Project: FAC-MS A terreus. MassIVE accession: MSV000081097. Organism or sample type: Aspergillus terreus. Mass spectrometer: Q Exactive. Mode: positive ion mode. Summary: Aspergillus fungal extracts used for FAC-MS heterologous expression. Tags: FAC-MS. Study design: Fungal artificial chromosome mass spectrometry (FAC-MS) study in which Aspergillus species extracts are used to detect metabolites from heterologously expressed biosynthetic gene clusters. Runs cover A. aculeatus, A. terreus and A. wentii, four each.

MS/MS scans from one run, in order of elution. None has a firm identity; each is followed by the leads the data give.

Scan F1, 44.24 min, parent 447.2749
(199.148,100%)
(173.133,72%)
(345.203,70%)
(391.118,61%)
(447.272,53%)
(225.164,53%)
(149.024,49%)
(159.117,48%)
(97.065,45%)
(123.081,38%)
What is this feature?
By mass alone: 173.133 C13H17+, 159.117 C12H15+, 123.081 C8H11O+, 97.065 C6H9O+. Formula: undetermined. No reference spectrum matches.

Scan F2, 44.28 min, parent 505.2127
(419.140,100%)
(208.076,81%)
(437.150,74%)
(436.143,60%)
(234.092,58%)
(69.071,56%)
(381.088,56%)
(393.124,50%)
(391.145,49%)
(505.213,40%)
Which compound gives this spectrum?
Formula: undetermined. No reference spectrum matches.

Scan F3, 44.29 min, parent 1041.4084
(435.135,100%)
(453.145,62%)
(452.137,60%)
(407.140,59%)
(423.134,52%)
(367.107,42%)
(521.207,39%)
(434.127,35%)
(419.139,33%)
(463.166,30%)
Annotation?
Formula: undetermined. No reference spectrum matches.

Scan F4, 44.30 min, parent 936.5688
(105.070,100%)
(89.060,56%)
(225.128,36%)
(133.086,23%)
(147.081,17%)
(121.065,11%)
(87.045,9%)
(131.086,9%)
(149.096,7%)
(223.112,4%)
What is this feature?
By mass alone: 149.096 C10H13O+, 133.086 C6H13O3+, 131.086 C10H11+, 121.065 C8H9O+, 105.070 C8H9+. Often a marker: 133.086 (polyethylene glycol unit); isomers are possible. Formula: undetermined. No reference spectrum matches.

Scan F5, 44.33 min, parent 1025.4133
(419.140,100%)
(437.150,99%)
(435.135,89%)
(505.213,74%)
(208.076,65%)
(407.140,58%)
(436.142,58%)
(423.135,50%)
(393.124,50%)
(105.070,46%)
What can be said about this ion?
By mass alone: 105.070 C8H9+. Formula: undetermined. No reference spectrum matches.

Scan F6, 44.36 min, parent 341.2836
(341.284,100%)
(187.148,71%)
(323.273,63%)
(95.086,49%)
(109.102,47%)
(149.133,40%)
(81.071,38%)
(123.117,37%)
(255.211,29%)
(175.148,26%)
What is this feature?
By mass alone: 149.133 C11H17+, 123.117 C9H15+, 109.102 C8H13+, 95.086 C7H11+. Formula: undetermined. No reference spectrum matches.

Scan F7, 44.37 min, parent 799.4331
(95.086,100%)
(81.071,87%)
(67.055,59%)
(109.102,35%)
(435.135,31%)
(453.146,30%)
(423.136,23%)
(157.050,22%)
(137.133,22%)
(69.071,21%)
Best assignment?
By mass alone: 157.050 C7H9O4+, 137.133 C10H17+, 109.102 C8H13+, 95.086 C7H11+. Formula: undetermined. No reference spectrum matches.

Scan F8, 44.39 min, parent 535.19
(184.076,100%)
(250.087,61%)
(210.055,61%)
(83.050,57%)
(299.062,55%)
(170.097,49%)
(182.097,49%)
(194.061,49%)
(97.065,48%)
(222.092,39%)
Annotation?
By mass alone: 170.097 C12H12N+, 97.065 C6H9O+. Formula: undetermined. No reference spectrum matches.
